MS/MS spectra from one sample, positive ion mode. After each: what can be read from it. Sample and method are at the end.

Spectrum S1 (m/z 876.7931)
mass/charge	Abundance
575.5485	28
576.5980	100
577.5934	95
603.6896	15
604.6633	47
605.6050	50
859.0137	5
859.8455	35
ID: Ion formula probably C55H104NO6+. The selected precursor is its M+2 isotope peak. It comes off at 27.8 min.

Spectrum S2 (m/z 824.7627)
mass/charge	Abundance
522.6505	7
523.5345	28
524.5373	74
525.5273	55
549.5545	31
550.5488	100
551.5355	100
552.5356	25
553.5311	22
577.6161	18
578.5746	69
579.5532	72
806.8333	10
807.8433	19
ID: Ion formula probably C51H100NO6+. The selected precursor is its M+2 isotope peak. It comes off at 27.8 min.

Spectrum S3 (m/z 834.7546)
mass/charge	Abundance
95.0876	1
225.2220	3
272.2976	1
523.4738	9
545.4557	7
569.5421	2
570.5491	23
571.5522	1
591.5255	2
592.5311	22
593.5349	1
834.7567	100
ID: Ion formula probably C52H100NO6+. A better scan would help confirm this. (p = 0.68). It comes off at 27.8 min.
Fragment ions: 225.2220: C15H29O+; 523.4738: C33H63O4+; 570.5491: C35H72NO4+; 592.5311: C37H70NO4+; 834.7567: precursor

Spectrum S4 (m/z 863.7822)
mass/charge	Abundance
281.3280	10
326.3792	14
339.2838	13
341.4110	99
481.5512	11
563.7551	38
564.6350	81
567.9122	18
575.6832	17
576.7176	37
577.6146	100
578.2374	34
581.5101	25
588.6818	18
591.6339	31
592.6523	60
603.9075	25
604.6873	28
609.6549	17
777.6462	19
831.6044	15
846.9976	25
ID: Ion formula probably C53H103N2O6+. Another ion of the same compound would help confirm this. It comes off at 27.8 min.

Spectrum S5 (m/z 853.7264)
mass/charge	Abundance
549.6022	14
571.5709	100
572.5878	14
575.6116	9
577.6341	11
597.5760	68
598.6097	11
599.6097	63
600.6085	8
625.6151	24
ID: Ion formula C53H98NaO6+; adduct and structure open. A better scan would help confirm this. It comes off at 27.8 min.

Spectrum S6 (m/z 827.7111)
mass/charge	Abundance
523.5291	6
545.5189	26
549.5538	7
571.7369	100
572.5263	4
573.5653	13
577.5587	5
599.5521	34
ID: Ion formula probably C51H96NaO6+. A better scan would help confirm this. Some main peaks are unassigned, so the spectrum may be mixed. It comes off at 27.9 min.

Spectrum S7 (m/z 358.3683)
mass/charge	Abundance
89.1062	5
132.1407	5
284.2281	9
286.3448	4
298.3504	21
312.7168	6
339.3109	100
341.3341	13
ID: Ion formula probably C22H48NO2+. Some main peaks are unassigned, so the spectrum may be mixed. It comes off at 27.9 min.

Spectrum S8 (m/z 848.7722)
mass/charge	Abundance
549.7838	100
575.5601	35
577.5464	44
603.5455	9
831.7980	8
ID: Ion formula probably C53H102NO6+. Some main peaks are unassigned, so the spectrum may be mixed. It comes off at 27.9 min.

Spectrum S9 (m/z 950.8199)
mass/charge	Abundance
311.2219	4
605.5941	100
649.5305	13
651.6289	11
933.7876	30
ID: Ion formula C61H108NO6+; adduct and structure open. It comes off at 28.0 min.

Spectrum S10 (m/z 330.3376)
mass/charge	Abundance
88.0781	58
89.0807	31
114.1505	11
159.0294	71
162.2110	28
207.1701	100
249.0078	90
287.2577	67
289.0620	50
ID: Ion formula probably C20H44NO2+. Some main peaks are unassigned, so the spectrum may be mixed. It comes off at 28.0 min.

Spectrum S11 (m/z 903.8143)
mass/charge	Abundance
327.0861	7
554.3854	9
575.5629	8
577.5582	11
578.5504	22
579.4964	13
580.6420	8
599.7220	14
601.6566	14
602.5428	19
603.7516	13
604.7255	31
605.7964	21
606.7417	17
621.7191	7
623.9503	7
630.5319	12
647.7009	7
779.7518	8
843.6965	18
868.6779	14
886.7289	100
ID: Ion formula probably C56H107N2O6+. Another ion of the same compound would help confirm this. It comes off at 28.1 min.

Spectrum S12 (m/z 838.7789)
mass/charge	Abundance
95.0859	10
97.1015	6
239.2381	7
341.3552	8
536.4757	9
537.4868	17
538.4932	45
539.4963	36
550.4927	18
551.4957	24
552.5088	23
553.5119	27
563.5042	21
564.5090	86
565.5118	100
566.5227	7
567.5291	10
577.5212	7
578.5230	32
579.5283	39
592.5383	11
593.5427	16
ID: Ion formula probably C52H102NO6+. The selected precursor is its M+2 isotope peak. It comes off at 28.1 min.

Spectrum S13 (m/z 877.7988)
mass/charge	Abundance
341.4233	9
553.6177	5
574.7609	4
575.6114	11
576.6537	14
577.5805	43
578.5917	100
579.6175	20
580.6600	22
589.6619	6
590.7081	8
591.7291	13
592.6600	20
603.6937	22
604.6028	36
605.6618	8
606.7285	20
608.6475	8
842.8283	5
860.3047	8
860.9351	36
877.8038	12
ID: Ion formula probably C54H105N2O6+. A better scan would help confirm this. It comes off at 28.1 min.

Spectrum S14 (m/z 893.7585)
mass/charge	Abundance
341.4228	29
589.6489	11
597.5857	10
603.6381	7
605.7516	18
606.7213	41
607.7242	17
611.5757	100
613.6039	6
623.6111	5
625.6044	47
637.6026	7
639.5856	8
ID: Ion formula probably C56H102NaO6+. A better scan would help confirm this. It comes off at 28.1 min.

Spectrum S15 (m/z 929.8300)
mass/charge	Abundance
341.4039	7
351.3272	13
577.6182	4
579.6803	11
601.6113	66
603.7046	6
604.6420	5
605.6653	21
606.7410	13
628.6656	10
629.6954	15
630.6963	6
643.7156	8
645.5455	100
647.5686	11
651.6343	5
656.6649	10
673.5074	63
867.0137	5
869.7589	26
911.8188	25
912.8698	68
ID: Ion formula probably C58H109N2O6+. Another ion of the same compound would help confirm this. It comes off at 28.1 min.

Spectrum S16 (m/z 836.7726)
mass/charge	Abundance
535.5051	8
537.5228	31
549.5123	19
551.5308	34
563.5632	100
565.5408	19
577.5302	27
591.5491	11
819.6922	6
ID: Ion formula probably C52H102NO6+. A better scan would help confirm this. (p = 0.83). It comes off at 28.1 min.

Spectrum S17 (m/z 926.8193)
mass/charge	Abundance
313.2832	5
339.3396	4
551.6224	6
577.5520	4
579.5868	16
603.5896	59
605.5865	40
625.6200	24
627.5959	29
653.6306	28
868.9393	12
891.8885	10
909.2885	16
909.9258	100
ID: Ion formula probably C59H108NO6+. It comes off at 28.1 min.

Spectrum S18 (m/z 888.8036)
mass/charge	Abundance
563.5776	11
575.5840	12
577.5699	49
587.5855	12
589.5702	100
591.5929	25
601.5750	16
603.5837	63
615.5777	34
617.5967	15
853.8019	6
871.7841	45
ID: Ion formula probably C56H106NO6+. It comes off at 28.2 min.

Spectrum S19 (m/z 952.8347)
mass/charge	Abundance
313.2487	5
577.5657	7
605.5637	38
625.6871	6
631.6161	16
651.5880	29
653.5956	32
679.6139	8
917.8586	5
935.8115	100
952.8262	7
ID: Ion formula C61H110NO6+; adduct and structure open. A better scan would help confirm this. (p = 0.94). It comes off at 28.2 min.
Fragment ions: 935.8115: C61H107O6+; 952.8262: precursor

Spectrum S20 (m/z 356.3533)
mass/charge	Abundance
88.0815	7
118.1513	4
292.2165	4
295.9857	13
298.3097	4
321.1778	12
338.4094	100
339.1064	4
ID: Ion formula C22H46NO2+; adduct and structure open. Some main peaks are unassigned, so the spectrum may be mixed. It comes off at 28.2 min.

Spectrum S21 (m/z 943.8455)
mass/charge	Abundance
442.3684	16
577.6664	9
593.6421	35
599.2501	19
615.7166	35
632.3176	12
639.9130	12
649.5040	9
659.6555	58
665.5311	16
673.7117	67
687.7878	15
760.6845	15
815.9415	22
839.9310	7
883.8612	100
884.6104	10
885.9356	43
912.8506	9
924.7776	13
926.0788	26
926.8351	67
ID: Ion formula probably C59H111N2O6+. Another ion of the same compound would help confirm this. It comes off at 28.2 min.

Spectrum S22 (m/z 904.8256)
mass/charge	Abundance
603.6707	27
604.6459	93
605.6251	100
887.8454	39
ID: Ion formula probably C57H108NO6+. The selected precursor is its M+2 isotope peak. It comes off at 28.2 min.

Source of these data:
Organism: Homo sapiens
Acquired on: LTQ Orbitrap Velos
Time: 48 h
Strain: HEK293T
Material: cells
Study: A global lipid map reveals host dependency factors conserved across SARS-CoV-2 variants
